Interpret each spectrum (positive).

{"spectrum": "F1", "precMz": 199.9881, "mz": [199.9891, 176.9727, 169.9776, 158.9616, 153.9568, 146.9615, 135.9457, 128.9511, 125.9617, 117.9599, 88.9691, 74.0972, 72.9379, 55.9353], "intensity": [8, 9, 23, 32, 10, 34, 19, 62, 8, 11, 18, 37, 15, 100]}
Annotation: Likely inorganic or metal-containing ion. RT = 789 s

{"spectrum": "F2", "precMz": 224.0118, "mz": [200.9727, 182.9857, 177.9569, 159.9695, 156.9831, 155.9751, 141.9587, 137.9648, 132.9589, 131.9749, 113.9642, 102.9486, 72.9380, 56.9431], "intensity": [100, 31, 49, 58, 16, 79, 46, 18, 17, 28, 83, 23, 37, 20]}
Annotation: Likely inorganic or metal-containing ion. RT = 783 s

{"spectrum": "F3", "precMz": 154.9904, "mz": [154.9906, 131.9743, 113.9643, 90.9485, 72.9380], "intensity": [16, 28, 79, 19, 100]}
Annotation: Likely inorganic or metal-containing ion. RT = 787 s

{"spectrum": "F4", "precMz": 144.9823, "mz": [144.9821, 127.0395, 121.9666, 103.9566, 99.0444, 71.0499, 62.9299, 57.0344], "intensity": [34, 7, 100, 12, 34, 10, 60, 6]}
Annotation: Likely inorganic or metal-containing ion. This scan alone may not settle the call. RT = 783 s

{"spectrum": "F5", "precMz": 780.5518, "mz": [780.5516, 184.0736, 146.9820, 125.0004, 95.0863, 86.0971, 81.0707, 71.0863, 71.0738, 69.0708, 67.0551, 60.0816, 57.0708, 55.0551], "intensity": [34, 79, 49, 22, 15, 100, 20, 15, 19, 10, 31, 22, 25, 11], "label": ["precursor", "", "C2H5NaO4P+", "", "C7H11+", "C5H12N+", "C6H9+", "C5H11+", "", "C5H9+", "C5H7+", "C3H10N+", "C4H9+", "C4H7+"]}
Annotation: Likely the lipid PC 34:2 (C42H80NO8P, [M+Na]+). This ion alone may not settle the call. RT = 782 s

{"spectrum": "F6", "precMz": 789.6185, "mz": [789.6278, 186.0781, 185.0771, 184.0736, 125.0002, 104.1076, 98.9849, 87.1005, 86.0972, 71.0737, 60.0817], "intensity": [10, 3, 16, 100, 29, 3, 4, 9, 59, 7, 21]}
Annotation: Tentatively the lipid PC 36:1 (C44H86NO8P, [M+H]+). The selected precursor is its M+1 isotope peak. RT = 789 s

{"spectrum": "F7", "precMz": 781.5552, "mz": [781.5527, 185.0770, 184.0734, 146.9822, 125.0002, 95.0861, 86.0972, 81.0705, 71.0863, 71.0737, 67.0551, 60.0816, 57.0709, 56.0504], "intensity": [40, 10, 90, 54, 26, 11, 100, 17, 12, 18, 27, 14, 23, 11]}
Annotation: Best ion formula, uncertain: C42H80NNaO8P+. The selected precursor is its M+1 isotope peak. RT = 784 s

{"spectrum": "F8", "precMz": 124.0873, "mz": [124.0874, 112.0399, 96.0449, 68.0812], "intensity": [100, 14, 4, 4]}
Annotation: Best ion formula, uncertain: C6H10N3+. RT = 788 s

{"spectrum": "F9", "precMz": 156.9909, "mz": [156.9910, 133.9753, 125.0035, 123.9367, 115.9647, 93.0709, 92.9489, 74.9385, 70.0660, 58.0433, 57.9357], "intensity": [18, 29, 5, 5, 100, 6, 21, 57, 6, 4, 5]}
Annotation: Likely inorganic or metal-containing ion. RT = 785 s

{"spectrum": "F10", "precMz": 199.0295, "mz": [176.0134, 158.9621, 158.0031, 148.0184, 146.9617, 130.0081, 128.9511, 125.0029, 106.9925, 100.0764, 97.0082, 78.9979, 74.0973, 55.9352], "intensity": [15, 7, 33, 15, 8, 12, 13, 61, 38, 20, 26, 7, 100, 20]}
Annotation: Likely inorganic or metal-containing ion. This scan alone may not settle the call. RT = 784 s

{"spectrum": "F11", "precursorCharge": "1+", "precMz": 790.5587, "mz": [790.5574, 772.5483, 185.0777, 184.0737, 125.0002, 104.1076, 98.9847, 86.0972, 71.0738, 60.0817, 58.0662, 57.0708], "intensity": [5, 5, 3, 100, 25, 4, 4, 57, 7, 19, 2, 2], "label": ["precursor", "", "", "C5H15NO4P+", "C2H6O4P+", "C5H14NO+", "", "C5H12N+", "", "C3H10N+", "", ""]}
Annotation: Tentatively the lipid PC 34:2;O2 (C42H80NO10P, [M+H]+). RT = 785 s

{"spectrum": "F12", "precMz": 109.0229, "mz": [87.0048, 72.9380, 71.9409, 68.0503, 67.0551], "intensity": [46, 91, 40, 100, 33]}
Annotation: Likely inorganic or metal-containing ion. This scan alone may not settle the call. RT = 782 s

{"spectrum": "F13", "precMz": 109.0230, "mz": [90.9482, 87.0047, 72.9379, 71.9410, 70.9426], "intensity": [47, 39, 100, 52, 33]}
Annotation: Likely inorganic or metal-containing ion. RT = 788 s

{"spectrum": "F14", "precursorCharge": "1+", "precMz": 546.3533, "mz": [546.3538, 487.2806, 341.3060, 283.3051, 146.9821, 104.1076, 86.0971, 85.1019, 71.0864, 71.0738, 60.0817, 57.0708, 56.0503], "intensity": [100, 19, 8, 2, 21, 93, 30, 3, 5, 8, 15, 12, 3], "label": ["precursor", "C23H45NaO7P+ (C3H9N lost)", "C21H41O3+", "", "C2H5NaO4P+", "C5H14NO+", "C5H12N+", "", "C5H11+", "", "C3H10N+", "C4H9+", ""]}
Annotation: Likely formula C26H54NO7P ([M+Na]+, ion C26H54NNaO7P+). Class: Glycerophospholipids. RT = 782 s

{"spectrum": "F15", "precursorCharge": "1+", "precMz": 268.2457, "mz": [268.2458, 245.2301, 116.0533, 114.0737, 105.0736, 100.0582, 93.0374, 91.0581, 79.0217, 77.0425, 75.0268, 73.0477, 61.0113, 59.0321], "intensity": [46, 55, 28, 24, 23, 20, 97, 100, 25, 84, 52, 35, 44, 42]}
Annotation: Unknown. RT = 785 s

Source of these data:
Sample origin: Mus musculus
MS platform: Q Exactive
Preparation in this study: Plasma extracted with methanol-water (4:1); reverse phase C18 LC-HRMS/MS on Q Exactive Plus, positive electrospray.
Health: healthy
Material: blood plasma
Method: C18 positive, Q Exactive Plus
Strain: C57Bl/6j
Extract: methanol-water (4:1)
Treatment: prebiotic
Study: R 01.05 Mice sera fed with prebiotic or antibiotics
